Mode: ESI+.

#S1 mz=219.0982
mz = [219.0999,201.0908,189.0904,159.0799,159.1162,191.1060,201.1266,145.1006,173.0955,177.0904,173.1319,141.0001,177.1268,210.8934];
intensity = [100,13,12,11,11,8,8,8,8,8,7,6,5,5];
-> Ion formula probably C11H16NaO3+. This ion alone may not settle the call. It comes off at 769 s.

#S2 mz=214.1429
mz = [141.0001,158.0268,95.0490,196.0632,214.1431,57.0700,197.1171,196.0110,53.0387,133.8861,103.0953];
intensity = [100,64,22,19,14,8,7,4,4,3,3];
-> Ion formula probably C11H20NO3+. A better scan would help confirm this. Some main peaks are unassigned, so the spectrum may be mixed. It comes off at 769 s.

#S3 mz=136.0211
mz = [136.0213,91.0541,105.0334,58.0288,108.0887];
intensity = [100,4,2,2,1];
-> Ion formula probably C7H6NS+. It comes off at 771 s.

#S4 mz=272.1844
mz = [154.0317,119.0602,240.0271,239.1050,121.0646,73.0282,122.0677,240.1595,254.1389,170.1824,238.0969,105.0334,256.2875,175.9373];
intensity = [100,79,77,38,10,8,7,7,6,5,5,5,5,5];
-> Low-mass fragments fit 119.0602 C7H7N2+, 73.0282 C3H5O2+. It comes off at 772 s.

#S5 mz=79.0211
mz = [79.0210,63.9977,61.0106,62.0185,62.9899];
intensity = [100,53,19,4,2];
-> C2H6OS, seen as [M+H]+; assigned to Dimethyl sulfoxide, C[S+](C)[O-]. (p = 0.90). It comes off at 773 s.
Ranked candidates for C2H6OS [M+H]+: 0.90 Dimethyl sulfoxide, C[S+](C)[O-]; 0.10 other
Annotated peaks: 79.0210 C2H7OS+ (precursor); 61.0106 C2H5S+ loss of H2O

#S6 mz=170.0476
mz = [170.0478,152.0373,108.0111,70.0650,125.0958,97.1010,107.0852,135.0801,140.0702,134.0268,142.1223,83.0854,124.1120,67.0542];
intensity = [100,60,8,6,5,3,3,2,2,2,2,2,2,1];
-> [M+H]+ of C4H11NO4S, probably 2-(2-hydroxyethylamino)ethanesulfonic acid, O=S(=O)(O)CCNCCO. Likely class: Organic sulfonic acids and derivatives. (p = 0.74). It comes off at 775 s.
Ranked candidates for C4H11NO4S [M+H]+: 0.74 2-(2-hydroxyethylamino)ethanesulfonic acid, O=S(=O)(O)CCNCCO; 0.26 other
Annotated peaks: 170.0478 C4H12NO4S+ (precursor); 152.0373 C4H10NO3S+ loss of H2O; 108.0111 C2H6NO2S+ loss of C2H6O2; 70.0650 C4H8N+ loss of H4O4S

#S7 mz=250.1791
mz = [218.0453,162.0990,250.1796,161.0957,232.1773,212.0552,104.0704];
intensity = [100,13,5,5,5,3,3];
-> Ion formula probably C15H24NO2+. A better scan would help confirm this. Some main peaks are unassigned, so the spectrum may be mixed. It comes off at 775 s.

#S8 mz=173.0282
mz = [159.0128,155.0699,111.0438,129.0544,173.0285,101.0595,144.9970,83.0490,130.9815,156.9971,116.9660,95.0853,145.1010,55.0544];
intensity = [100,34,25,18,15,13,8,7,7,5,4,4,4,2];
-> Low-mass fragments fit 111.0438 C6H7O2+, 101.0595 C5H9O2+, 83.0490 C5H7O+. It comes off at 775 s.

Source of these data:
Mass spectrometer: Q Exactive HF
Preparation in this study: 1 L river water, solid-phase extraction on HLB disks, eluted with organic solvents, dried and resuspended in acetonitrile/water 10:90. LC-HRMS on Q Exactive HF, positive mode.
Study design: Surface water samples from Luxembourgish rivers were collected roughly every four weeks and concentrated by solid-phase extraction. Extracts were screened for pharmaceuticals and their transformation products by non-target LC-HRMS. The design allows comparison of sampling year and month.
Setting: river, Luxembourg monitoring
Method: LC-HRMS Q Exactive HF, positive mode
Material: river surface water
Extract: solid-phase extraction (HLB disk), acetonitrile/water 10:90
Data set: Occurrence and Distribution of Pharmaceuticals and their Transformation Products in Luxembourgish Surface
